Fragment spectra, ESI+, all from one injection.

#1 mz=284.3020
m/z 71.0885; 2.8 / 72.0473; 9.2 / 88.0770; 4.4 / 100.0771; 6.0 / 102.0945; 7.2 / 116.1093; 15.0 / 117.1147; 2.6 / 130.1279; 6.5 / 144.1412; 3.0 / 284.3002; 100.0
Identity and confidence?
No confident match or formula. Observed at 691 s.

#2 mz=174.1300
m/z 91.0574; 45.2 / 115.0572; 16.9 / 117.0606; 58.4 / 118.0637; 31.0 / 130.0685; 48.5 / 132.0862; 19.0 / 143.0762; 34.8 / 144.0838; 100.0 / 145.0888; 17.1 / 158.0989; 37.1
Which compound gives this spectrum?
Best ion formula, uncertain: C12H16N+. May be an in-source fragment. Much of the strong signal is not assigned to this ion. Observed at 698 s.

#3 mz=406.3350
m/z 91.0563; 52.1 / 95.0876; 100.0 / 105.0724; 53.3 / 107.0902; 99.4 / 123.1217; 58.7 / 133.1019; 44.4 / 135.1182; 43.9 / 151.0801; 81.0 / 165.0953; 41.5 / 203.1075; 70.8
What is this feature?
Best ion formula, uncertain: C25H44NO3+. Much of the strong signal is not assigned to this ion. Observed at 699 s.

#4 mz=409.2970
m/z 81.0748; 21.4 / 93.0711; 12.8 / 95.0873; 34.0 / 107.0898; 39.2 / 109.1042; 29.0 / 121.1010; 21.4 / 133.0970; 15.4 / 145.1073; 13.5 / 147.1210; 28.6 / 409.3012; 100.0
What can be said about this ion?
Low-mass fragments fit 93.0711 C7H9+. Observed at 710 s.

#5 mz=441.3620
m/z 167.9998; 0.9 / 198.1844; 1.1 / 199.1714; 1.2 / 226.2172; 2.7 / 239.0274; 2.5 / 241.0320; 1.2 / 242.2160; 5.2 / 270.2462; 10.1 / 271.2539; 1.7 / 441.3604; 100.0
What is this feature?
Unassigned. Observed at 723 s.

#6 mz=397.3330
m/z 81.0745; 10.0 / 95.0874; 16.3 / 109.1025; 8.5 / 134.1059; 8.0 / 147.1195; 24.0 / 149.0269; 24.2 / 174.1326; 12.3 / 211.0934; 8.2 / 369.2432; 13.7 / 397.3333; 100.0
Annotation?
Low-mass fragments fit 109.1025 C8H13+. Observed at 724 s.

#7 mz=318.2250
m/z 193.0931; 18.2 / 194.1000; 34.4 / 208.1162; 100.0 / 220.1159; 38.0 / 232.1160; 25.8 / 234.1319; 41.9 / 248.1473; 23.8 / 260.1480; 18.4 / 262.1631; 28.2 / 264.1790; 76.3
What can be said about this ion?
Probably not a sample metabolite as such: calcium adduct ion, CaC17H32N3+. Observed at 738 s.

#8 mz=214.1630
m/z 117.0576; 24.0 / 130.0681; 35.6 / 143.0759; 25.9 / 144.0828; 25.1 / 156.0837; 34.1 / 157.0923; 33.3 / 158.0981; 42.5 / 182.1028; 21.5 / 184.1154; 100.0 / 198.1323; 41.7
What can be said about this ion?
Unassigned. Observed at 741 s.

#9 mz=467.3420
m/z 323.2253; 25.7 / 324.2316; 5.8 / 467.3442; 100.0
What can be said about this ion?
Tentative formulas, best first: C27H47O6+, score 0.11. Observed at 749 s.

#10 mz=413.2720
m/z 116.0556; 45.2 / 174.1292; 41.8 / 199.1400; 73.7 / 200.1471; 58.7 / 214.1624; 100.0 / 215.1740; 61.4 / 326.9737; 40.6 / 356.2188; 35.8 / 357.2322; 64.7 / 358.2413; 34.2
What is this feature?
Low-mass fragments fit 174.1292 C12H16N+. Observed at 777 s.

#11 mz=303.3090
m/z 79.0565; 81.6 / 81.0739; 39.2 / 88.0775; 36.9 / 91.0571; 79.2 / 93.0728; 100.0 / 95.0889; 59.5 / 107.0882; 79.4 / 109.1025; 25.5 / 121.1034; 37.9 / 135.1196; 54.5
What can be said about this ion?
Not annotated. Observed at 780 s.

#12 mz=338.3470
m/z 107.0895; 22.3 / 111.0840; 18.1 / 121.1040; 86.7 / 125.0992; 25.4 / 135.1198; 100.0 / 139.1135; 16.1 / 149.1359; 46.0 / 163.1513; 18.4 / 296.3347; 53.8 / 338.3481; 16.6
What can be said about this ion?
C22H44NO+; most likely C22H43NO as [M+H]+. No structure assigned. Much of the strong signal is not assigned to this ion. Observed at 781 s.

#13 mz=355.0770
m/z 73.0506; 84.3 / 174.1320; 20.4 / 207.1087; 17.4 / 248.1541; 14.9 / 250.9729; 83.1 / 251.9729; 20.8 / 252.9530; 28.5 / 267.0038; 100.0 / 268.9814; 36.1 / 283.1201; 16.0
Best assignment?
Reads as inorganic or metal-containing ion. A better scan would help confirm this. Observed at 786 s.

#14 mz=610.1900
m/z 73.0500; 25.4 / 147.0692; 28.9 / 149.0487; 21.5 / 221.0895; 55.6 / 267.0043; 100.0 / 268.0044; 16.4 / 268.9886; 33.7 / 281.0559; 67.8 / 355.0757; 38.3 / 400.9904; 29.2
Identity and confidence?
Reads as siloxane background ion. Observed at 792 s.

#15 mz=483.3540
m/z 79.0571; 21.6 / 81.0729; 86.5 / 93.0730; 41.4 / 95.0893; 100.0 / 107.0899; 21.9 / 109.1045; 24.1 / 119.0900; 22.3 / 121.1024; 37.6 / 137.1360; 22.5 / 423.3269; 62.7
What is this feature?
Low-mass fragments fit 121.1024 C9H13+. Observed at 794 s.

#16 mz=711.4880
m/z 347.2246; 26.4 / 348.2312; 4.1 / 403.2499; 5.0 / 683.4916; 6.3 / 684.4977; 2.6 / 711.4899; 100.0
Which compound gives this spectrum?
Best ion formula, uncertain: C41H68NaO8+. Observed at 806 s.
Fragment ions: 711.4899 precursor | 683.4916 C40H68NaO7+ (loss of CO) | 347.2246 C21H31O4+

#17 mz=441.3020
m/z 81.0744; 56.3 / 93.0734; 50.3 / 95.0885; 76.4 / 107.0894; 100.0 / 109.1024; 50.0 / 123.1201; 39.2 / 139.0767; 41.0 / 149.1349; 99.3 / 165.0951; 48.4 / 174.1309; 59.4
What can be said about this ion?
Best ion formula, uncertain: C26H42NaO4+. Much of the strong signal is not assigned to this ion. Observed at 820 s.

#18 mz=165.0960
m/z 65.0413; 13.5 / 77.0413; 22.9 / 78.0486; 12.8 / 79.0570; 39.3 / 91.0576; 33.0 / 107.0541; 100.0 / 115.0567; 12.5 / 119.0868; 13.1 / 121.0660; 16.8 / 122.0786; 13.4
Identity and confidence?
Not annotated. Observed at 822 s.

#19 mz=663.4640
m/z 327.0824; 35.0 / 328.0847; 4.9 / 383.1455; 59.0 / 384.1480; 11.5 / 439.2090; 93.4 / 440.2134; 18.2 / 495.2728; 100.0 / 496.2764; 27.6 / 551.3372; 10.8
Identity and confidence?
Tentative formulas, best first: C33H69NaO9P+, score 0.09. Observed at 826 s.

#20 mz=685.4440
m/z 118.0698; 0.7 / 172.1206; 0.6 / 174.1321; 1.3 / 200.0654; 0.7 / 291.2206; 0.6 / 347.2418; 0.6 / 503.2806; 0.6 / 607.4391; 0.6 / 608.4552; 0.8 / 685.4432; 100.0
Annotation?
Best ion formula, uncertain: C42H63NaO4P+. Another ion of the same compound would help confirm this. Observed at 830 s.

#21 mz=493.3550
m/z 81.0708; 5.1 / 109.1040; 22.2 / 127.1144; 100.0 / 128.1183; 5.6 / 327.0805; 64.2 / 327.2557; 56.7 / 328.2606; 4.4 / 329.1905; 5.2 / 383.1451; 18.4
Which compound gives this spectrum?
Best ion formula, uncertain: C27H50NaO6+. Much of the strong signal is not assigned to this ion. Observed at 831 s.

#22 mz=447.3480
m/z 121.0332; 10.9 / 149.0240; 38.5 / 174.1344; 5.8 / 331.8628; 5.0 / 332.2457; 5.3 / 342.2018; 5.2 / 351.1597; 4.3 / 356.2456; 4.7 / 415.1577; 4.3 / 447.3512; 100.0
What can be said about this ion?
No annotation. Observed at 884 s.

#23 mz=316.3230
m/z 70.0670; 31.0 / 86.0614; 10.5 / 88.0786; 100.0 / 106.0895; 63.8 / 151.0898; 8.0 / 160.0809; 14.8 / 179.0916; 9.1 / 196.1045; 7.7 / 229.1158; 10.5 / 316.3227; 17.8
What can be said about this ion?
Best ion formula, uncertain: C19H42NO2+. Much of the strong signal is not assigned to this ion. Observed at 914 s.

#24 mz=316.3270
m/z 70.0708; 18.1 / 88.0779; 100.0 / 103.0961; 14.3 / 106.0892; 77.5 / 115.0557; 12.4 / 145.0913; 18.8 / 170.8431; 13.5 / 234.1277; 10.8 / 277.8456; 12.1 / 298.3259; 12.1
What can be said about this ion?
Low-mass fragments fit 115.0557 C9H7+. Observed at 915 s.

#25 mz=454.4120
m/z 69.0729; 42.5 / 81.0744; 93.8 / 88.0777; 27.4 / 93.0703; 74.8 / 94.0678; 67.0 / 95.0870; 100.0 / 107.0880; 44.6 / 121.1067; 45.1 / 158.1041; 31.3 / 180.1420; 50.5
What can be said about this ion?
Low-mass fragments fit 93.0703 C7H9+. Observed at 917 s.

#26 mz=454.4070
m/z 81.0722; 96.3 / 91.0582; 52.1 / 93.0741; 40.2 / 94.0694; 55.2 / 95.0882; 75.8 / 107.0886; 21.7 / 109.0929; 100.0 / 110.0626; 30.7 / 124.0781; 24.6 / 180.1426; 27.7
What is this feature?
No confident match or formula. Observed at 920 s.

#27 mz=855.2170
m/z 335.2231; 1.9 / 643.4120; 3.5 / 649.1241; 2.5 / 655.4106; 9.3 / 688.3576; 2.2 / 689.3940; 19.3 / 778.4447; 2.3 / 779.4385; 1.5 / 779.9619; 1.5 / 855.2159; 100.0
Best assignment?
Best ion formula, uncertain: C42H40NaO18+. Observed at 926 s.

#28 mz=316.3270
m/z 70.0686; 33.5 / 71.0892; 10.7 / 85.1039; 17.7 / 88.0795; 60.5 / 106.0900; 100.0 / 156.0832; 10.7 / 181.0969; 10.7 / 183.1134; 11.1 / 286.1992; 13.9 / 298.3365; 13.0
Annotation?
No confident match or formula. Observed at 942 s.

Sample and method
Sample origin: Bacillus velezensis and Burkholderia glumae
Mass spectrometer: Xevo G2 Q-Tof
Study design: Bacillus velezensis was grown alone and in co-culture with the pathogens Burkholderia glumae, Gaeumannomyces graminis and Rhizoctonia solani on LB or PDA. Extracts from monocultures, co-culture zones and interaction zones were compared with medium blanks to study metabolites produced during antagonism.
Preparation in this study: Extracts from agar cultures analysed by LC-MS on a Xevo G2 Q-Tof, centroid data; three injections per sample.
This injection: treatment: co-culture with B. glumae; setting: co-culture zone, B. velezensis side
Data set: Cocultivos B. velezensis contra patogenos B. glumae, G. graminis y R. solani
